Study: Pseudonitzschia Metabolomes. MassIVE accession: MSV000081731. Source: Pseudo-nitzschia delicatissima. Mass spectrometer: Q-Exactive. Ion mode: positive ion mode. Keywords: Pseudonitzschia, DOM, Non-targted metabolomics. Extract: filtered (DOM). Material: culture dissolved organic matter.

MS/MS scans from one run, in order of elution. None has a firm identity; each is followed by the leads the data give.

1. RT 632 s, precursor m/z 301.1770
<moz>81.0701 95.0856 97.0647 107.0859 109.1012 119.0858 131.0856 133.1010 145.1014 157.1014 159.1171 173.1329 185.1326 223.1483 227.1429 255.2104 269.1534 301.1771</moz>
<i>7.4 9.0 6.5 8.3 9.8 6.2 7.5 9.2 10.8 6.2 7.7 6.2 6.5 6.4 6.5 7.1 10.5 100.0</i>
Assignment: Ion formula probably C17H26NaO3+. Confidence 0.60.
Peaks: 81.0701 C6H9+ | 95.0856 C7H11+ | 97.0647 C6H9O+ | 107.0859 C8H11+ | 109.1012 C8H13+ | 119.0858 C9H11+ | 131.0856 C10H11+ | 133.1010 C10H13+ | 145.1014 C11H13+ | 157.1014 C12H13+ | 159.1171 C12H15+ | 173.1329 C13H17+ | 185.1326 C14H17+ | 223.1483 C17H19+ loss of H7NaO3 | 227.1429 C16H19O+ loss of CH7NaO2 | 301.1771 C17H26NaO3+ (precursor)

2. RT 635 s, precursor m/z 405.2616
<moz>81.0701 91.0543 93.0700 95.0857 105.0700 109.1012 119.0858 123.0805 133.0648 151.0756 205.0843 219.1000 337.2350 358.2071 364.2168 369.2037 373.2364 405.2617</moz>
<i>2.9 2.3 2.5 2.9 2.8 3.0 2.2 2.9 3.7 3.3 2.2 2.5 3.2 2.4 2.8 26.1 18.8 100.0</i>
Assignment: Ion formula probably C22H38NaO5+. Confidence 0.60.
Peaks: 81.0701 C6H9+ | 91.0543 C7H7+ | 93.0700 C7H9+ | 95.0857 C7H11+ | 105.0700 C8H9+ | 109.1012 C8H13+ | 119.0858 C9H11+ | 123.0805 C8H11O+ | 133.0648 C9H9O+ | 151.0756 C9H11O2+ | 205.0843 C10H14NaO3+ | 219.1000 C11H16NaO3+ | 337.2350 C18H34NaO4+ loss of C4H4O | 373.2364 C21H34NaO4+ loss of CH4O | 405.2617 C22H38NaO5+ (precursor)

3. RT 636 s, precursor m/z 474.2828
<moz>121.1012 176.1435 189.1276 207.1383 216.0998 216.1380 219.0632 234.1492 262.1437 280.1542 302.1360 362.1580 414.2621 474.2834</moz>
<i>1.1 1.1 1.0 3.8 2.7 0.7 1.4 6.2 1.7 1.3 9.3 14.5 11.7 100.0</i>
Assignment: Likely formula C25H41NO6 ([M+Na]+, ion C25H41NNaO6+). Confidence 0.88.
Peaks: 121.1012 C9H13+ | 176.1435 C12H18N+ | 189.1276 C13H17O+ | 207.1383 C13H19O2+ | 216.0998 C11H15NNaO2+ | 216.1380 C14H18NO+ | 219.0632 C10H12NaO4+ | 234.1492 C14H20NO2+ | 262.1437 C15H20NO3+ | 280.1542 C15H22NO4+ | 302.1360 C15H21NNaO4+ | 362.1580 C17H25NNaO6+ | 414.2621 C23H37NNaO4+ loss of C2H4O2 | 474.2834 C25H41NNaO6+ (precursor)

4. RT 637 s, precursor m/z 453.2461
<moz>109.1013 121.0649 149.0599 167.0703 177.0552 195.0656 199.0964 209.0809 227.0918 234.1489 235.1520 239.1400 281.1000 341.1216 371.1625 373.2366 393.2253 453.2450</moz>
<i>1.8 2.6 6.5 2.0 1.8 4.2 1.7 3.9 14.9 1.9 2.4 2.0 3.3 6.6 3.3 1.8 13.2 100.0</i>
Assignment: Ion formula probably C22H38NaO8+. Confidence 0.58.
Peaks: 109.1013 C8H13+ | 121.0649 C8H9O+ | 149.0599 C9H9O2+ | 167.0703 C9H11O3+ | 177.0552 C10H9O3+ | 195.0656 C10H11O4+ | 199.0964 C10H15O4+ | 209.0809 C11H13O4+ | 227.0918 C11H15O5+ | 281.1000 C12H18NaO6+ | 341.1216 C14H22NaO8+ | 373.2366 C21H34NaO4+ loss of CH4O4 | 393.2253 C20H34NaO6+ loss of C2H4O2 | 453.2450 C22H38NaO8+ (precursor)

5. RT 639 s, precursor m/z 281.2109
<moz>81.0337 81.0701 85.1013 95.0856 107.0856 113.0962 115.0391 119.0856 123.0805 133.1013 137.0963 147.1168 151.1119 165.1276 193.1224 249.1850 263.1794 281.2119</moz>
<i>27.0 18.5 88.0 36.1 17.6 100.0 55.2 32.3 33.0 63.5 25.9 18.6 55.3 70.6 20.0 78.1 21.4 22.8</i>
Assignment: Likely formula C17H28O3 ([M+H]+, ion C17H29O3+). Class: Fatty Acyls. Confidence 0.84.
Peaks: 81.0337 C5H5O+ | 81.0701 C6H9+ | 85.1013 C6H13+ | 95.0856 C7H11+ | 107.0856 C8H11+ | 113.0962 C7H13O+ | 115.0391 C5H7O3+ | 119.0856 C9H11+ | 123.0805 C8H11O+ | 133.1013 C10H13+ | 137.0963 C9H13O+ | 147.1168 C11H15+ | 151.1119 C10H15O+ | 165.1276 C11H17O+ | 193.1224 C12H17O2+ loss of C5H12O | 249.1850 C16H25O2+ loss of CH4O | 281.2119 C17H29O3+ (precursor)

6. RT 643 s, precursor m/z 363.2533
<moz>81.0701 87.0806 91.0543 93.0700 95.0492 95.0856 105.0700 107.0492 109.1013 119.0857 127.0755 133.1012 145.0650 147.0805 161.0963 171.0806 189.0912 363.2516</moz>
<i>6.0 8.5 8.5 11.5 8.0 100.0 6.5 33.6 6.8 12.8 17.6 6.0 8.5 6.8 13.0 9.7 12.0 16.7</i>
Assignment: Likely formula C22H34O4 ([M+H]+, ion C22H35O4+). Confidence 0.72.
Peaks: 81.0701 C6H9+ | 87.0806 C5H11O+ | 91.0543 C7H7+ | 93.0700 C7H9+ | 95.0492 C6H7O+ | 95.0856 C7H11+ | 105.0700 C8H9+ | 107.0492 C7H7O+ | 109.1013 C8H13+ | 119.0857 C9H11+ | 127.0755 C7H11O2+ | 133.1012 C10H13+ | 145.0650 C10H9O+ | 147.0805 C10H11O+ | 161.0963 C11H13O+ | 171.0806 C12H11O+ | 189.0912 C12H13O2+ | 363.2516 C22H35O4+ (precursor)

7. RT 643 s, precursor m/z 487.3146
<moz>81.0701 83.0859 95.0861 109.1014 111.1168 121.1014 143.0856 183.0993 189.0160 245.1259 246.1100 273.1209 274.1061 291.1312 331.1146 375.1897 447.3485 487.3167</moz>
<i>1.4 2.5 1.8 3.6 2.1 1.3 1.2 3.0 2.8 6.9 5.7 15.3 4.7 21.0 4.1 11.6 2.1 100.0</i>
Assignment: By mass alone: 143.0856 C11H11+, 121.1014 C9H13+, 111.1168 C8H15+, 109.1014 C8H13+, 95.0861 C7H11+, 83.0859 C6H11+, 81.0701 C6H9+.

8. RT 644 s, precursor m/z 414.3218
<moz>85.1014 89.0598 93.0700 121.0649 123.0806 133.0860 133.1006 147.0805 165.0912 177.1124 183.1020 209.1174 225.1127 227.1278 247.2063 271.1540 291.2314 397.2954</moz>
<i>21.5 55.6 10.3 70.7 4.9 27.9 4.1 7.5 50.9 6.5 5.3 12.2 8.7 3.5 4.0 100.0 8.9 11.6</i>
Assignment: Likely formula C23H40O5 ([M+NH4]+, ion C23H44NO5+). Confidence 0.99.
Possible structures for C23H40O5 [M+NH4]+ (probability): CCCCCCC(C)(C)c1ccc(OCCOCCOCCOCCO)cc1, p=30% | other, p=70%
Peaks: 85.1014 C6H13+ | 93.0700 C7H9+ | 121.0649 C8H9O+ | 123.0806 C8H11O+ | 133.1006 C10H13+ | 147.0805 C10H11O+ | 165.0912 C10H13O2+ | 183.1020 C10H15O3+ | 209.1174 C12H17O3+ | 225.1127 C12H17O4+ | 271.1540 C14H23O5+ | 397.2954 C23H41O5+ loss of NH3

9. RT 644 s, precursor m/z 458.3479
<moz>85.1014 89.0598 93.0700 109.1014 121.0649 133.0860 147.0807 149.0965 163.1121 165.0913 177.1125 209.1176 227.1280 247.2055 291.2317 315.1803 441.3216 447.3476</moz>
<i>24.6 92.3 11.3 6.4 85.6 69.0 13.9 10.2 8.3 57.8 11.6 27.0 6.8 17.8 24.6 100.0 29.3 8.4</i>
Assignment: Tentatively CCCCCCCCCc1ccc(OCCOCCOCCOCCOCCO)cc1 or a related isomer (C25H44O6, [M+NH4]+). Class: Benzene and substituted derivatives. Confidence 0.51.
Possible structures for C25H44O6 [M+NH4]+ (probability): CCCCCCC(C)(C)c1ccc(OCCOCCOCCOCCOCCO)cc1, p=28% | CCCCCCCCCc1ccc(OCCOCCOCCOCCOCCO)cc1, p=14% | other, p=58%
Peaks: 85.1014 C6H13+ | 93.0700 C7H9+ | 109.1014 C8H13+ | 121.0649 C8H9O+ | 147.0807 C10H11O+ | 149.0965 C10H13O+ | 163.1121 C11H15O+ | 165.0913 C10H13O2+ | 209.1176 C12H17O3+ | 227.1280 C12H19O4+ | 247.2055 C17H27O+ | 315.1803 C16H27O6+ | 441.3216 C25H45O6+ loss of NH3

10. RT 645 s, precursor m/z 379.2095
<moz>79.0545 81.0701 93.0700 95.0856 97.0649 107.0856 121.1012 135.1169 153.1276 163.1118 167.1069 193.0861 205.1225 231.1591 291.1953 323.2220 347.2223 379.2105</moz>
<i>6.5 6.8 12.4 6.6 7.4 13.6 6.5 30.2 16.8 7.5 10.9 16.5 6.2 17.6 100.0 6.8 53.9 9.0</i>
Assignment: Ion formula probably C19H32NaO6+. This scan alone may not settle the call. Confidence 0.75.
Peaks: 79.0545 C6H7+ | 81.0701 C6H9+ | 93.0700 C7H9+ | 95.0856 C7H11+ | 97.0649 C6H9O+ | 107.0856 C8H11+ | 121.1012 C9H13+ | 135.1169 C10H15+ | 153.1276 C10H17O+ | 163.1118 C11H15O+ | 167.1069 C10H15O2+ | 193.0861 C11H13O3+ | 205.1225 C13H17O2+ | 231.1591 C12H23O4+ | 291.1953 C18H27O3+ loss of CH5NaO3 | 379.2105 C19H32NaO6+ (precursor)

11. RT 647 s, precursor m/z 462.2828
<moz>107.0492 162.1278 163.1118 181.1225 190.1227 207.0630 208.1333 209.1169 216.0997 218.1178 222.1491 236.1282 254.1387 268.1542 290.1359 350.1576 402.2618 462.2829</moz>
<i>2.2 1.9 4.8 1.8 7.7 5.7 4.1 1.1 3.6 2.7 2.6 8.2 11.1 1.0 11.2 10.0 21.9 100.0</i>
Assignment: Likely formula C24H41NO6 ([M+Na]+, ion C24H41NNaO6+). Confidence 0.85.
Peaks: 107.0492 C7H7O+ | 162.1278 C11H16N+ | 163.1118 C11H15O+ | 181.1225 C11H17O2+ | 190.1227 C12H16NO+ | 207.0630 C9H12NaO4+ | 208.1333 C12H18NO2+ | 209.1169 C12H17O3+ | 216.0997 C11H15NNaO2+ | 218.1178 C13H16NO2+ | 222.1491 C13H20NO2+ | 236.1282 C13H18NO3+ | 254.1387 C13H20NO4+ | 268.1542 C14H22NO4+ | 290.1359 C14H21NNaO4+ | 350.1576 C16H25NNaO6+ | 402.2618 C22H37NNaO4+ loss of C2H4O2 | 462.2829 C24H41NNaO6+ (precursor)

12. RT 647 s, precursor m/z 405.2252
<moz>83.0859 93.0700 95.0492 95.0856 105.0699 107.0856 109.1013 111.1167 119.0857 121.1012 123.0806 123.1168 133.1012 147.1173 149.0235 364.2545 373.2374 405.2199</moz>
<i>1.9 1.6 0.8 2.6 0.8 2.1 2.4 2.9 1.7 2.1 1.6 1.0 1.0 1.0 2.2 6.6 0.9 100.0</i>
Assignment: By mass alone: 147.1173 C11H15+, 133.1012 C10H13+, 123.1168 C9H15+, 123.0806 C8H11O+, 121.1012 C9H13+, 119.0857 C9H11+, 111.1167 C8H15+, 109.1013 C8H13+, 107.0856 C8H11+, 105.0699 C8H9+, 95.0856 C7H11+, 95.0492 C6H7O+, 93.0700 C7H9+, 83.0859 C6H11+.

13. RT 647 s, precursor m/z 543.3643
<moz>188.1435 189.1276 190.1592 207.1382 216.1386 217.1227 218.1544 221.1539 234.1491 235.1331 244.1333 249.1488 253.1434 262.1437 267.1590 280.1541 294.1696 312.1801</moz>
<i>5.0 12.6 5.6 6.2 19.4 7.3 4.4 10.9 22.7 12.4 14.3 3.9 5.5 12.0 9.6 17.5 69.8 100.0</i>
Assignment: Ion formula probably C28H51N2O8+. Confidence 0.81.
Peaks: 188.1435 C13H18N+ | 189.1276 C13H17O+ | 190.1592 C13H20N+ | 207.1382 C13H19O2+ | 216.1386 C14H18NO+ | 217.1227 C14H17O2+ | 218.1544 C14H20NO+ | 221.1539 C14H21O2+ | 234.1491 C14H20NO2+ | 235.1331 C14H19O3+ | 244.1333 C15H18NO2+ | 253.1434 C14H21O4+ | 262.1437 C15H20NO3+ | 267.1590 C15H23O4+ | 280.1541 C15H22NO4+ | 294.1696 C16H24NO4+ | 312.1801 C16H26NO5+

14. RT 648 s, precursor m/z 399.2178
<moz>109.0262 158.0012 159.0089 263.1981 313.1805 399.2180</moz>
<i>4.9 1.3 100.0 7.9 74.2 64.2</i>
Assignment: Ion formula probably C19H36NaO5S+. Confidence 0.71.
Peaks: 109.0262 C4H6NaO2+ | 159.0089 C4H8NaO3S+ | 263.1981 C15H28NaO2+ | 313.1805 C15H30NaO3S+ loss of C4H6O2 | 399.2180 C19H36NaO5S+ (precursor)

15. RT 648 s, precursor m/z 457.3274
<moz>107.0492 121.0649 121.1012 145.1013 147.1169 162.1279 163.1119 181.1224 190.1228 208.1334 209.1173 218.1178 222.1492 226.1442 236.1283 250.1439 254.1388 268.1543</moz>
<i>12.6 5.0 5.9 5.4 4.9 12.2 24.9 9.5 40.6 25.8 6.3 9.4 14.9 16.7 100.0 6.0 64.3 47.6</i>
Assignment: Ion formula probably C24H45N2O6+. Another ion of the same compound would help confirm this. Confidence 0.58.
Peaks: 107.0492 C7H7O+ | 121.0649 C8H9O+ | 121.1012 C9H13+ | 145.1013 C11H13+ | 147.1169 C11H15+ | 162.1279 C11H16N+ | 163.1119 C11H15O+ | 181.1224 C11H17O2+ | 190.1228 C12H16NO+ | 208.1334 C12H18NO2+ | 209.1173 C12H17O3+ | 218.1178 C13H16NO2+ | 222.1492 C13H20NO2+ | 226.1442 C12H20NO3+ | 236.1283 C13H18NO3+ | 250.1439 C14H20NO3+ | 254.1388 C13H20NO4+ | 268.1543 C14H22NO4+
